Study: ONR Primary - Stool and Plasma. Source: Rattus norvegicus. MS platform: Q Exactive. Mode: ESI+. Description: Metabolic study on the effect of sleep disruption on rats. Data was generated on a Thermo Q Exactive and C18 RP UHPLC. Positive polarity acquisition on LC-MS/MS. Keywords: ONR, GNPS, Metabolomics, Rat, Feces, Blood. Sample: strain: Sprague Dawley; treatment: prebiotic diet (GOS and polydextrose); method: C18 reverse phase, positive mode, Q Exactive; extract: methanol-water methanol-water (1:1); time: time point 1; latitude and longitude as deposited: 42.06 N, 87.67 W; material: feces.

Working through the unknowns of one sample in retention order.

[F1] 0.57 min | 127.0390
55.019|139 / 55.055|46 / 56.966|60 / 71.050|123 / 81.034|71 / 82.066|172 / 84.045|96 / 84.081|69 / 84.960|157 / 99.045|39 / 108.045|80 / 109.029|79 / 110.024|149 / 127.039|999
Neutral losses: H2O to 109.029, CO to 99.045, CH2O2 to 81.034. Fragments with one fitting formula: 109.029 C6H5O2+, 99.045 C5H7O2+, 81.034 C5H5O+, 71.050 C4H7O+.

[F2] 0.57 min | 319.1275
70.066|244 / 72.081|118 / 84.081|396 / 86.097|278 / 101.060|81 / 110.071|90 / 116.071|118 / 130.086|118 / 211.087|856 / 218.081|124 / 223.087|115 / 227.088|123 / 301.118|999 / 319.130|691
C16H19N2O5+; most likely C16H18N2O5 as [M+H]+. No structure assigned.
Peak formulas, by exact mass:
  m/z 319.130 C16H19N2O5+ (precursor)
  m/z 301.118 C16H17N2O4+ loss of H2O
  m/z 223.087 C14H11N2O+ loss of C2H8O4
  m/z 218.081 C12H12NO3+
  m/z 211.087 C13H11N2O+
  m/z 130.086 C6H12NO2+
  m/z 116.071 C5H10NO2+
  m/z 101.060 C5H9O2+
  m/z 86.097 C5H12N+
  m/z 84.081 C5H10N+
  m/z 72.081 C4H10N+
  m/z 70.066 C4H8N+
Structure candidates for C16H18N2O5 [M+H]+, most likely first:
  1-(9H-pyrido[3,4-b]indol-1-yl)pentane-1,2,3,4,5-pentol, OCC(O)C(O)C(O)C(O)c1nccc2c1[nH]c1ccccc12 (in silico) (11%)
  OCc1cc2c([nH]c3ccccc32)c(C(O)C(O)C(O)CO)n1 (6%)
  1-(1H-perimidin-2-yl)pentane-1,2,3,4,5-pentol, OCC(O)C(O)C(O)C(O)C1=Nc2cccc3cccc(c23)N1 (4%)
  other (79%)

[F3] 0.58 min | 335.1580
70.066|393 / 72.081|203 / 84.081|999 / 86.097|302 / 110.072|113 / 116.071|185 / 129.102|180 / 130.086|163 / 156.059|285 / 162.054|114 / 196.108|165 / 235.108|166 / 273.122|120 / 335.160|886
Fragments with one fitting formula: 130.086 C6H12NO2+, 129.102 C6H13N2O+, 116.071 C5H10NO2+, 110.072 C5H8N3+, 86.097 C5H12N+, 84.081 C5H10N+, 72.081 C4H10N+, 70.066 C4H8N+. Possible markers: 86.097 (leucine or isoleucine immonium), 84.081 (lysine or pipecolate immonium), 70.066 (proline immonium).

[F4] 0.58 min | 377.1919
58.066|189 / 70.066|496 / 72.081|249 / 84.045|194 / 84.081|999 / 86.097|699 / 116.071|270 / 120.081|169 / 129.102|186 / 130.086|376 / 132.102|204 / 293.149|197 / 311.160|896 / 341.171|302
Ranked ion formulas (unconfirmed): C16H29N2O8+ (79% of fragment height). Neutral losses: 2 H2O to 341.171. Fragments with one fitting formula: 132.102 C6H14NO2+, 130.086 C6H12NO2+, 129.102 C6H13N2O+, 120.081 C8H10N+, 116.071 C5H10NO2+, 86.097 C5H12N+, 84.081 C5H10N+, 84.045 C4H6NO+, 72.081 C4H10N+, 58.066 C3H8N+. Possible markers: 120.081 (phenylalanine immonium), 86.097 (leucine or isoleucine immonium), 84.081 (lysine or pipecolate immonium).

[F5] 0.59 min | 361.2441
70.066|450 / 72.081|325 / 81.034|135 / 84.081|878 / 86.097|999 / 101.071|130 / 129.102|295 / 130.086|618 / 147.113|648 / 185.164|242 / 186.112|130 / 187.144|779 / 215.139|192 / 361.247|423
[M+H]+ of C16H32N4O5; a weak lead is threonylisoleucyllysine, CCC(C)C(NC(=O)C(N)C(C)O)C(=O)NC(CCCCN)C(=O)O or something close to it. Class: Polypeptides.
Peak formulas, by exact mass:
  m/z 361.247 C16H33N4O5+ (precursor)
  m/z 215.139 C10H19N2O3+
  m/z 187.144 C9H19N2O2+
  m/z 186.112 C9H16NO3+
  m/z 185.164 C10H21N2O+
  m/z 147.113 C6H15N2O2+
  m/z 130.086 C6H12NO2+
  m/z 129.102 C6H13N2O+
  m/z 101.071 C4H9N2O+
  m/z 86.097 C5H12N+
  m/z 84.081 C5H10N+
  m/z 81.034 C5H5O+
  m/z 72.081 C4H10N+
  m/z 70.066 C4H8N+
Structure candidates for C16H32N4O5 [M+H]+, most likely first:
  threonylisoleucyllysine, CCC(C)C(NC(=O)C(N)C(C)O)C(=O)NC(CCCCN)C(=O)O (11%)
  threonylleucyllysine, CC(C)CC(NC(=O)C(N)C(C)O)C(=O)NC(CCCCN)C(=O)O (9%)
  other (80%)

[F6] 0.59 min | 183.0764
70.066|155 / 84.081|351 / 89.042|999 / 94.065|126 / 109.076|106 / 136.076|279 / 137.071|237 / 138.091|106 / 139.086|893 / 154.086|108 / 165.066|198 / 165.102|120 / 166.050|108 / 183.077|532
The ion is C8H11N2O3+.
Peak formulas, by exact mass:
  m/z 183.077 C8H11N2O3+ (precursor)
  m/z 166.050 C8H8NO3+ loss of NH3
  m/z 165.066 C8H9N2O2+ loss of H2O
  m/z 139.086 C7H11N2O+ loss of CO2
  m/z 137.071 C7H9N2O+ loss of CH2O2
  m/z 109.076 C6H9N2+ loss of C2H2O3
  m/z 94.065 C6H8N+ loss of C2H3NO3
  m/z 84.081 C5H10N+ loss of C3HNO3
  m/z 70.066 C4H8N+

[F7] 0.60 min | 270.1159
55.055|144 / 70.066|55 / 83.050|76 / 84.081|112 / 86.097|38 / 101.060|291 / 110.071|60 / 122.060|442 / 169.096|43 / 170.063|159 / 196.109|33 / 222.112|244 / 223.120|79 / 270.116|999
Ranked ion formulas (unconfirmed): C13H20NO3S+ (68% of fragment height). If right, neutral C13H19NO3S, [M+H]+. Assuming C13H20NO3S+: main product ions: 222.112 C12H16NO3+, 170.063 C8H12NOS+, 122.060 C7H8NO+, 101.060 C5H9O2+, 86.097 C5H12N+, 84.081 C5H10N+, 83.050 C5H7O+, 70.066 C4H8N+, 55.055 C4H7+. Neutral losses: CH4S to 222.112.

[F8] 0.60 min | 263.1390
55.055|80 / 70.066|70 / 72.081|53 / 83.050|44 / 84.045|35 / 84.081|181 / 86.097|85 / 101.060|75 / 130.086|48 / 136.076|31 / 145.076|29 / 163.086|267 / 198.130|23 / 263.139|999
The ion is C14H19N2O3+. This scan alone may not settle the call.
Peak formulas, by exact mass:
  m/z 263.139 C14H19N2O3+ (precursor)
  m/z 163.086 C9H11N2O+
  m/z 145.076 C9H9N2+
  m/z 136.076 C8H10NO+
  m/z 130.086 C6H12NO2+
  m/z 101.060 C5H9O2+
  m/z 86.097 C5H12N+
  m/z 84.081 C5H10N+
  m/z 84.045 C4H6NO+
  m/z 83.050 C5H7O+
  m/z 72.081 C4H10N+
  m/z 70.066 C4H8N+
  m/z 55.055 C4H7+

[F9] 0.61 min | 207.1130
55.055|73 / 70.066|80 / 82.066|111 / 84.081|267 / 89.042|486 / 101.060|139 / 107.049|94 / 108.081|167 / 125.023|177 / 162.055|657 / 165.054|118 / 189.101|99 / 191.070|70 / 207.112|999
Best ion formula, uncertain: C11H15N2O2+. This scan alone may not settle the call.
Peak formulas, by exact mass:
  m/z 207.112 C11H15N2O2+ (precursor)
  m/z 162.055 C9H8NO2+ loss of C2H7N
  m/z 108.081 C7H10N+ loss of C4H5NO2
  m/z 107.049 C7H7O+
  m/z 101.060 C5H9O2+
  m/z 84.081 C5H10N+
  m/z 82.066 C5H8N+
  m/z 70.066 C4H8N+
  m/z 55.055 C4H7+

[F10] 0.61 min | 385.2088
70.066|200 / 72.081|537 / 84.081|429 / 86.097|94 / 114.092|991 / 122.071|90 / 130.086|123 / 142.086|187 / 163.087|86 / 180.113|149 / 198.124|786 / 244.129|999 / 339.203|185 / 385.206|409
Ranked ion formulas (unconfirmed): C17H29N4O6+ (94% of fragment height). Fragments with one fitting formula: 122.071 C6H8N3+, 114.092 C6H12NO+, 86.097 C5H12N+, 84.081 C5H10N+, 72.081 C4H10N+, 70.066 C4H8N+. Possible markers: 84.081 (lysine or pipecolate immonium), 70.066 (proline immonium).

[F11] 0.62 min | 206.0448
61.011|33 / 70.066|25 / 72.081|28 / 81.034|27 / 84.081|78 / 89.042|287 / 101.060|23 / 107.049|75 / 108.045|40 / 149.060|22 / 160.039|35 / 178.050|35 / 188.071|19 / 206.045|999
Best ion formula, uncertain: C10H8NO4+. This scan alone may not settle the call.

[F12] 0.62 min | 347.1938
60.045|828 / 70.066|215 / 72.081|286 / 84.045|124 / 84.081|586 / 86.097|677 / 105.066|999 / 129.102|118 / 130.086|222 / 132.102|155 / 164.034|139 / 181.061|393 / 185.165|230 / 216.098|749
[M+H]+ of C14H26N4O6; a weak lead is Ser-Gln-Ile, CCC(C)C(NC(=O)C(CCC(N)=O)NC(=O)C(N)CO)C(=O)O or something close to it. Class: Carboxylic acids and derivatives.
Peak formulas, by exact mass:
  m/z 216.098 C8H14N3O4+
  m/z 185.165 C10H21N2O+
  m/z 181.061 C8H9N2O3+
  m/z 164.034 C8H6NO3+
  m/z 132.102 C6H14NO2+
  m/z 130.086 C6H12NO2+
  m/z 129.102 C6H13N2O+
  m/z 105.066 C3H9N2O2+
  m/z 86.097 C5H12N+
  m/z 84.081 C5H10N+
  m/z 84.045 C4H6NO+
  m/z 72.081 C4H10N+
  m/z 70.066 C4H8N+
  m/z 60.045 C2H6NO+
Structure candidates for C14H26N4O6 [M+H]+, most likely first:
  Ser-Gln-Ile, CCC(C)C(NC(=O)C(CCC(N)=O)NC(=O)C(N)CO)C(=O)O (13%)
  Ser-Gln-Leu, CC(C)CC(NC(=O)C(CCC(N)=O)NC(=O)C(N)CO)C(=O)O (10%)
  other (77%)

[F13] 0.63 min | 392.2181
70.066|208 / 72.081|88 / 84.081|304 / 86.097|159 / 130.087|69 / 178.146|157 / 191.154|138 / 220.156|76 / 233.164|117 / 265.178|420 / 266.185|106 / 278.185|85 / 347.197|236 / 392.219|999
Neutral losses: CH3NO to 347.197. Fragments with one fitting formula: 130.087 C6H12NO2+, 86.097 C5H12N+, 84.081 C5H10N+, 72.081 C4H10N+, 70.066 C4H8N+. Possible markers: 86.097 (leucine or isoleucine immonium), 84.081 (lysine or pipecolate immonium), 70.066 (proline immonium).

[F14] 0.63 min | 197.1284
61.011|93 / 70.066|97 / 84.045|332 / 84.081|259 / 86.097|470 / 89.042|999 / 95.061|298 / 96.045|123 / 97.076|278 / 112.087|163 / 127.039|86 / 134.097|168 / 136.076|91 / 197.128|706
Best ion formula, uncertain: C10H17N2O2+.
Peak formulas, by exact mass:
  m/z 197.128 C10H17N2O2+ (precursor)
  m/z 136.076 C8H10NO+ loss of C2H7NO
  m/z 134.097 C9H12N+ loss of CH5NO2
  m/z 97.076 C5H9N2+
  m/z 96.045 C5H6NO+
  m/z 95.061 C5H7N2+
  m/z 86.097 C5H12N+
  m/z 84.081 C5H10N+
  m/z 84.045 C4H6NO+
  m/z 70.066 C4H8N+

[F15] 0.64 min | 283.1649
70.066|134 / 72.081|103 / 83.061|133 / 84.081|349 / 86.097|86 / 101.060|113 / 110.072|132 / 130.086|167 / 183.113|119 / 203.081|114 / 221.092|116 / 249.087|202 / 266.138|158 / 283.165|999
Fragments with one fitting formula: 130.086 C6H12NO2+, 110.072 C5H8N3+, 101.060 C5H9O2+, 86.097 C5H12N+, 84.081 C5H10N+, 83.061 C4H7N2+, 72.081 C4H10N+, 70.066 C4H8N+. Possible markers: 110.072 (histidine immonium), 86.097 (leucine or isoleucine immonium), 84.081 (lysine or pipecolate immonium).

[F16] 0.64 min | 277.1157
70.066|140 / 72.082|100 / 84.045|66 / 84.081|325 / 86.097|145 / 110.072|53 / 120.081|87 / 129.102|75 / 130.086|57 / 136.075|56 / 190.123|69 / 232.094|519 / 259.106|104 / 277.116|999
C12H18N2NaO4+; most likely C12H18N2O4 as [M+Na]+. No structure assigned. Class: Carboxylic acids and derivatives. This scan alone may not settle the call.
Peak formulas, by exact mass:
  m/z 277.116 C12H18N2NaO4+ (precursor)
  m/z 259.106 C12H16N2NaO3+ loss of H2O
  m/z 232.094 C11H15NNaO3+ loss of CH3NO
  m/z 190.123 C12H16NO+ loss of H2NNaO3
  m/z 136.075 C8H10NO+
  m/z 130.086 C6H12NO2+
  m/z 129.102 C6H13N2O+
  m/z 120.081 C8H10N+
  m/z 86.097 C5H12N+
  m/z 84.081 C5H10N+
  m/z 84.045 C4H6NO+
  m/z 72.082 C4H10N+
  m/z 70.066 C4H8N+

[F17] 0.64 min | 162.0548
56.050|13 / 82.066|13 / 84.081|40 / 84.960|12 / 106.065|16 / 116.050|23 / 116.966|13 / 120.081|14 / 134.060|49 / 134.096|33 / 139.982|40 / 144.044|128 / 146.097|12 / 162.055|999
C9H8NO2+; most likely C9H7NO2 as [M+H]+. No structure assigned.
Peak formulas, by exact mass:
  m/z 162.055 C9H8NO2+ (precursor)
  m/z 144.044 C9H6NO+ loss of H2O
  m/z 134.060 C8H8NO+ loss of CO
  m/z 116.050 C8H6N+ loss of CH2O2
  m/z 106.065 C7H8N+ loss of C2O2

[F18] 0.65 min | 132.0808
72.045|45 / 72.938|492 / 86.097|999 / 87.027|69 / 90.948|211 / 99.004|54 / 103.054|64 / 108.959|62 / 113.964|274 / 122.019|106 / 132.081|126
Best ion formula, uncertain: C9H10N+. Some main peaks are unassigned, so the spectrum may be mixed.

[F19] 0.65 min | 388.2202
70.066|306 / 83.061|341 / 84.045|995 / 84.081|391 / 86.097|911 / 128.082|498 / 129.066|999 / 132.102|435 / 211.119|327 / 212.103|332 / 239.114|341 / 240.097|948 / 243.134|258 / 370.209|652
[M+H]+ of C16H29N5O6; a weak lead is Gln-Gln-Leu, CC(C)CC(NC(=O)C(CCC(N)=O)NC(=O)C(N)CCC(N)=O)C(=O)O or something close to it. Class: Polypeptides.
Peak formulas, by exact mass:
  m/z 370.209 C16H28N5O5+ loss of H2O
  m/z 243.134 C11H19N2O4+
  m/z 240.097 C10H14N3O4+
  m/z 239.114 C10H15N4O3+
  m/z 212.103 C9H14N3O3+
  m/z 211.119 C9H15N4O2+
  m/z 132.102 C6H14NO2+
  m/z 129.066 C5H9N2O2+
  m/z 128.082 C5H10N3O+
  m/z 86.097 C5H12N+
  m/z 84.081 C5H10N+
  m/z 84.045 C4H6NO+
  m/z 83.061 C4H7N2+
  m/z 70.066 C4H8N+
Structure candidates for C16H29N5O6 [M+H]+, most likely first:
  Gln-Gln-Leu, CC(C)CC(NC(=O)C(CCC(N)=O)NC(=O)C(N)CCC(N)=O)C(=O)O (43%)
  Gln-Gln-Ile, CCC(C)C(NC(=O)C(CCC(N)=O)NC(=O)C(N)CCC(N)=O)C(=O)O (10%)
  other (47%)

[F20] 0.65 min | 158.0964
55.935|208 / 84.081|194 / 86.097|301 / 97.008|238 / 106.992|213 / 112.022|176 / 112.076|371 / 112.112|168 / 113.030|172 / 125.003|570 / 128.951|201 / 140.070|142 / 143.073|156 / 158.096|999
Best ion formula, uncertain: C11H12N+. This ion alone may not settle the call.

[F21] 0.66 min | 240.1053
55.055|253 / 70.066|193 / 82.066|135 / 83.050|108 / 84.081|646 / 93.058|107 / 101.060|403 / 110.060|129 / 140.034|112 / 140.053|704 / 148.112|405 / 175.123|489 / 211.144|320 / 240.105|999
Fragments with one fitting formula: 148.112 C10H14N+, 110.060 C6H8NO+, 101.060 C5H9O2+, 84.081 C5H10N+, 83.050 C5H7O+, 82.066 C5H8N+, 70.066 C4H8N+. Possible markers: 84.081 (lysine or pipecolate immonium), 70.066 (proline immonium).

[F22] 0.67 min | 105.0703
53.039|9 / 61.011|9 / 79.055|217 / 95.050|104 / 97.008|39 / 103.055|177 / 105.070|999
The ion is C8H9+.

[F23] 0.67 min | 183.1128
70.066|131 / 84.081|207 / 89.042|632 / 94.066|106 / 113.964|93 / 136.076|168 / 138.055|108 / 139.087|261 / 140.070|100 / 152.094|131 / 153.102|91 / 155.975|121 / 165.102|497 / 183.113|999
The ion is C9H15N2O2+. This scan alone may not settle the call.
Peak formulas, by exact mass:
  m/z 183.113 C9H15N2O2+ (precursor)
  m/z 165.102 C9H13N2O+ loss of H2O
  m/z 153.102 C8H13N2O+ loss of CH2O
  m/z 152.094 C8H12N2O+•
  m/z 140.070 C7H10NO2+ loss of C2H5N
  m/z 139.087 C7H11N2O+ loss of C2H4O
  m/z 138.055 C7H8NO2+ loss of C2H7N
  m/z 136.076 C8H10NO+ loss of CH5NO
  m/z 94.066 C6H8N+ loss of C3H7NO2
  m/z 84.081 C5H10N+ loss of C4H5NO2
  m/z 70.066 C4H8N+

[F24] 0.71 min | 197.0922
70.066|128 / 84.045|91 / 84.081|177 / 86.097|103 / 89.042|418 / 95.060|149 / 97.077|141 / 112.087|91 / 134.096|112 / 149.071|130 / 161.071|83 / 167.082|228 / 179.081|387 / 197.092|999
Best ion formula, uncertain: C9H13N2O3+.
Peak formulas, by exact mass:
  m/z 197.092 C9H13N2O3+ (precursor)
  m/z 179.081 C9H11N2O2+ loss of H2O
  m/z 167.082 C8H11N2O2+ loss of CH2O
  m/z 161.071 C9H9N2O+ loss of 2 H2O
  m/z 149.071 C8H9N2O+ loss of CH4O2
  m/z 97.077 C5H9N2+
  m/z 95.060 C5H7N2+
  m/z 84.081 C5H10N+
  m/z 84.045 C4H6NO+
  m/z 70.066 C4H8N+

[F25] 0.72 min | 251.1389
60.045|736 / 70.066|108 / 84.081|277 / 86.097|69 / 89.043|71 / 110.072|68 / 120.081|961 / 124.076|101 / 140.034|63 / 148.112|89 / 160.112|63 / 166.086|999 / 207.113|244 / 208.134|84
C13H19N2O3+; most likely C13H18N2O3 as [M+H]+. No structure assigned. Class: Carboxylic acids and derivatives.
Peak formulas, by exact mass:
  m/z 208.134 C12H18NO2+ loss of HNCO
  m/z 207.113 C11H15N2O2+ loss of C2H4O
  m/z 166.086 C9H12NO2+ loss of C4H7NO
  m/z 160.112 C11H14N+ loss of C2H5NO3
  m/z 148.112 C10H14N+
  m/z 140.034 C6H6NO3+
  m/z 124.076 C7H10NO+
  m/z 120.081 C8H10N+
  m/z 86.097 C5H12N+
  m/z 84.081 C5H10N+
  m/z 70.066 C4H8N+
  m/z 60.045 C2H6NO+

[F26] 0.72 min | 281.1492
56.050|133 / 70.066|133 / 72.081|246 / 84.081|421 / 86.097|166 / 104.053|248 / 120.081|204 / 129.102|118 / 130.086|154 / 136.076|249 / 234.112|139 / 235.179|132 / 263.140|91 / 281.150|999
Best ion formula, uncertain: C14H21N2O4+.
Peak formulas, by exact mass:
  m/z 281.150 C14H21N2O4+ (precursor)
  m/z 263.140 C14H19N2O3+ loss of H2O
  m/z 234.112 C13H16NO3+ loss of CH5NO
  m/z 136.076 C8H10NO+
  m/z 130.086 C6H12NO2+
  m/z 129.102 C6H13N2O+
  m/z 120.081 C8H10N+
  m/z 86.097 C5H12N+
  m/z 84.081 C5H10N+
  m/z 72.081 C4H10N+
  m/z 70.066 C4H8N+
  m/z 56.050 C3H6N+

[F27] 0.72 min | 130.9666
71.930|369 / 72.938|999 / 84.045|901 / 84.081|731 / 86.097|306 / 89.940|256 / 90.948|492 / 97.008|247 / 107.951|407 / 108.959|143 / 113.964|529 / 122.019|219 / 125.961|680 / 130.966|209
Reads as inorganic or metal-containing ion.

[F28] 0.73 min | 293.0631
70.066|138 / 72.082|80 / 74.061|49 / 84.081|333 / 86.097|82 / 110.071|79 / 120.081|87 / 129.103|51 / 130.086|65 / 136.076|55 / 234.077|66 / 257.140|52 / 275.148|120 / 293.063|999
Fragments with one fitting formula: 130.086 C6H12NO2+, 110.071 C5H8N3+, 86.097 C5H12N+, 84.081 C5H10N+, 70.066 C4H8N+. Possible markers: 110.071 (histidine immonium), 86.097 (leucine or isoleucine immonium), 84.081 (lysine or pipecolate immonium).

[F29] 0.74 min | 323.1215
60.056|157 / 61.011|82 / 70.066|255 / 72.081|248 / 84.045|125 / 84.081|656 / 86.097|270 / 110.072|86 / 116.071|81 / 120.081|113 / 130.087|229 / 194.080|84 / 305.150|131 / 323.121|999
Best ion formula, uncertain: C13H20N2NaO6+. This ion alone may not settle the call.
Peak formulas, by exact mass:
  m/z 323.121 C13H20N2NaO6+ (precursor)
  m/z 130.087 C6H12NO2+
  m/z 120.081 C8H10N+
  m/z 116.071 C5H10NO2+
  m/z 86.097 C5H12N+
  m/z 84.081 C5H10N+
  m/z 84.045 C4H6NO+
  m/z 72.081 C4H10N+
  m/z 70.066 C4H8N+
